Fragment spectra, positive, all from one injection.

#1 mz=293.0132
strong (>30%): 160.059 293.013 [C9H10N4NaO2S2+ precursor]
medium (5-30%): 161.997 [C6H5NNaOS+] 255.133
weak (<5%): 255.998
Likely sulfamethizole, Cc1nnc(NS(=O)(=O)c2ccc(N)cc2)s1 (C9H10N4O2S2, [M+Na]+). Another ion of the same compound would help confirm this. RT = 2.4 min

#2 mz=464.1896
strong (>30%): 203.068 [C12H11O3+] 288.156 [C17H22NO3+] 464.188 [C23H30NO9+ precursor]
medium (5-30%): 159.029 [C6H7O5+] 161.058 [C10H9O2+] 204.073 221.076 225.092 [C15H13O2+] 289.163 [C14H25O6+] 290.179 306.245 319.090 369.003 384.092 396.460 405.955 418.123 421.007 434.156 447.251 461.250 462.103
Likely formula C23H29NO9 ([M+H]+, ion C23H30NO9+). A better scan would help confirm this. RT = 3.0 min.
Chance of each structure for C23H29NO9 [M+H]+: COc1cc(C=CC=CC(=O)N2CCCCC2)ccc1OC1OC(C(=O)O)C(O)C(O)C1O (in silico) (18%); other (82%)

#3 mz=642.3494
strong (>30%): 412.286 430.296 [C26H40NO4+] 448.308 [C26H42NO5+] 449.311 [C23H45O8+] 466.316 [C26H44NO6+]
medium (5-30%): 90.978 135.001 170.103 184.122 228.920 279.133 302.816 337.258 [C17H37O6+] 338.827 391.270 431.301 447.292 470.274 [C24H40NO8+] 487.952 521.238 544.940 580.765
Best ion formula, uncertain: C32H52NO12+. RT = 3.2 min.
Chance of each structure for C32H51NO12 [M+H]+: CC(CCC(=O)NCC(=O)O)C1CCC2C3C(O)CC4CC(OC5OC(C(=O)O)C(O)C(O)C5O)CCC4(C)C3CC(O)C12C (39%); other (61%)

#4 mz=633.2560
strong (>30%): 299.138 [C17H19N2O3+] 633.256
medium (5-30%): 80.940 143.053 172.074 205.095 [C11H13N2O2+] 211.127 [C7H19N2O5+] 226.101 [C6H16N3O6+] 228.105 229.097 [C13H13N2O2+] 240.127 300.141 301.121 303.128 [C11H19N4O6+] 383.163 411.138 421.915 429.171 431.167 454.325 515.251 575.325
Best ion formula, uncertain: C33H37N4O9+. The call may need more than this one scan. RT = 3.7 min

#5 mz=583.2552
strong (>30%): 583.256 [C33H35N4O6+ precursor]
medium (5-30%): 83.022 [C3H3N2O+] 132.101 [C6H14NO2+] 200.948 223.047 227.111 [C9H15N4O3+] 257.136 269.875 297.122 [C17H17N2O3+] 298.128 299.137 404.184 [C25H26NO4+] 413.268 466.218 [C27H32NO6+] 492.286 493.210 495.202 [C29H27N4O4+ (C4H8O2 lost)] 509.287 544.203 564.167
weak (<5%): 220.038 432.166
Best ion formula, uncertain: C33H35N4O6+. RT = 3.7 min

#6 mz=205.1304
strong (>30%): 178.121 [C9H17NNaO+ (HCN lost)] 205.131 [C10H18N2NaO+ precursor]
medium (5-30%): 176.119
weak (<5%): 196.131
Composition C10H18N2NaO+; not identified further. A better scan would help confirm this. RT = 3.0 min

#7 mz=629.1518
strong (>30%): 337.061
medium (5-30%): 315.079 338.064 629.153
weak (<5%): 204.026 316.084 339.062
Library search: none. Candidate ion formulas, none certain: C30H29O15+ (score 0.24, explains 100%). RT = 0.3 min

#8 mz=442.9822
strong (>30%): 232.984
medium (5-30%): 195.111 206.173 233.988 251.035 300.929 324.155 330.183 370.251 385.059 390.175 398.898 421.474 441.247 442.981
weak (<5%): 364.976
Likely inorganic or metal-containing ion. A better scan would help confirm this. RT = 2.4 min

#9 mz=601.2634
strong (>30%): 299.137 [C17H19N2O3+] 300.145 303.134
medium (5-30%): 147.121 164.924 195.106 196.940 232.988 243.110 285.102 [C19H13N2O+] 301.119 304.140 380.878 459.791 474.809 482.965 561.076 562.108 581.214 598.930 599.244 601.270 [C33H37N4O7+ precursor]
Best ion formula, uncertain: C33H37N4O7+. A better scan would help confirm this. RT = 3.3 min

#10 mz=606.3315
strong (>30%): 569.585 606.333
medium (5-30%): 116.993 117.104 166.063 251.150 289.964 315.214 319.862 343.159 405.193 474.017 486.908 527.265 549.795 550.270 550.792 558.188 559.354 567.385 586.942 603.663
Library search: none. No confident formula. Precursor loses C4H8 to 550.270. Fragments with one fitting formula: 117.104 C5H13N2O+. RT = 2.6 min

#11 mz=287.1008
strong (>30%): 287.101 [C13H16N2NaO4+ precursor]
medium (5-30%): 123.049 169.059 170.036 269.088 [C13H14N2NaO3+ (H2O lost)] 270.071 [C13H13NNaO4+ (NH3 lost)] 284.114
weak (<5%): 151.052 242.081 283.083
Best ion formula, uncertain: C13H16N2NaO4+. A better scan would help confirm this. RT = 2.2 min.
Chance of each structure for C13H16N2O4 [M+Na]+: Phenylacetylglutamine, NC(=O)CCC(NC(=O)Cc1ccccc1)C(=O)O (14%); other (86%)

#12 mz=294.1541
strong (>30%): 160.061 [C6H10NO4+]
medium (5-30%): 132.065 [C5H10NO3+] 161.065 276.145 [C12H22NO6+ (H2O lost)]
weak (<5%): 114.055 247.092
Likely formula C12H23NO7 ([M+H]+, ion C12H24NO7+). Likely class: Carboxylic acids and derivatives. RT = 0.4 min

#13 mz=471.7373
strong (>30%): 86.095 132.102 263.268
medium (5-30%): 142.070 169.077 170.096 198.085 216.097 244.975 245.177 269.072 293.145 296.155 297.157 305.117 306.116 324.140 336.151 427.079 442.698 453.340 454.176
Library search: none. No confident formula. Fragments with one fitting formula: 170.096 C12H12N+, 86.095 C5H12N+. Possible markers: 86.095 (leucine or isoleucine immonium). RT = 2.7 min

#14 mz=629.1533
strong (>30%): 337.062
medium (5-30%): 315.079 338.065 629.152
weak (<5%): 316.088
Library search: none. Candidate ion formulas, none certain: C30H29O15+ (score 0.19, explains 100%). RT = 0.3 min

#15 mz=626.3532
strong (>30%): 414.300 [C26H40NO3+] 432.312 [C26H42NO4+] 450.322 [C26H44NO5+] 623.032
medium (5-30%): 339.270 [C24H35O+] 399.319 415.305 433.316 451.324 541.016 590.329 [C32H48NO9+ (2 H2O lost)] 608.341 [C32H50NO10+ (H2O lost)] 624.037
weak (<5%): 141.018 227.185 245.935 289.944 321.260 383.087 416.318 540.016 622.037
Likely formula C32H51NO11 ([M+H]+, ion C32H52NO11+). Likely class: Steroids and steroid derivatives. RT = 3.4 min.
Chance of each structure for C32H51NO11 [M+H]+: Glycochenodeoxycholic acid 3-glucuronide, CC(CCC(=O)NCC(=O)O)C1CCC2C3C(O)CC4CC(OC5OC(C(=O)O)C(O)C(O)C5O)CCC4(C)C3CCC12C (24%); CC(CCC(=O)NCC(=O)O)C1CCC2C3CCC4CC(OC5OC(C(=O)O)C(O)C(O)C5O)CCC4(C)C3CC(O)C12C (in silico) (5%); other (71%)

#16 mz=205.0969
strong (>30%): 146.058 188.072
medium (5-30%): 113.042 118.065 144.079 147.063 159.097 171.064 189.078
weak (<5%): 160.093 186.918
Composition C11H13N2O2+; not identified further. A better scan would help confirm this. RT = 1.2 min

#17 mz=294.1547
strong (>30%): 160.060 [C6H10NO4+]
medium (5-30%): 132.064 [C5H10NO3+] 247.090 276.143 [C12H22NO6+ (H2O lost)]
weak (<5%): 132.100 161.066 258.133
Likely formula C12H23NO7 ([M+H]+, ion C12H24NO7+). RT = 0.4 min

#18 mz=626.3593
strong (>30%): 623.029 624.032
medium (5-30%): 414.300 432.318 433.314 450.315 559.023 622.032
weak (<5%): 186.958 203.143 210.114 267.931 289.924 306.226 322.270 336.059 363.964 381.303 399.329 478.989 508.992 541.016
Best ion formula, uncertain: C32H52NO11+. Much of the strong signal is not assigned to this ion. RT = 3.4 min

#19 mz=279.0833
strong (>30%): 261.074 [C12H14NaO5+ (H2O lost)] 279.084 [C12H16NaO6+ precursor]
medium (5-30%): 243.866 262.083
weak (<5%): 234.950 253.991
Best ion formula, uncertain: C12H16NaO6+. A better scan would help confirm this. RT = 2.7 min

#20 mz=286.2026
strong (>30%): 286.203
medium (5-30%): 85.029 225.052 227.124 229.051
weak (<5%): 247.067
Composition C15H28NO4+; not identified further. A better scan would help confirm this. RT = 2.9 min

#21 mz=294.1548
strong (>30%): 132.065 [C5H10NO3+] 160.060 [C6H10NO4+]
medium (5-30%): 161.064 276.142 [C12H22NO6+ (H2O lost)]
weak (<5%): 88.037 114.055 230.139 247.090
Likely formula C12H23NO7 ([M+H]+, ion C12H24NO7+). Likely class: Carboxylic acids and derivatives. RT = 0.4 min

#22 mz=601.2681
strong (>30%): 299.140
medium (5-30%): 300.145 302.150 303.132 [C16H19N2O4+]
weak (<5%): 126.021 182.087 232.981 271.146 285.123 286.119 301.148 302.128 304.134 365.040 388.321 478.086 478.251 [C31H32N3O2+] 519.269 535.283 587.097 599.340 601.277
Likely formula C33H36N4O7 ([M+H]+, ion C33H37N4O7+). RT = 3.6 min

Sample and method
Organism or sample type: Homo sapiens
MS platform: maXis
Data set: DrugMetabolism
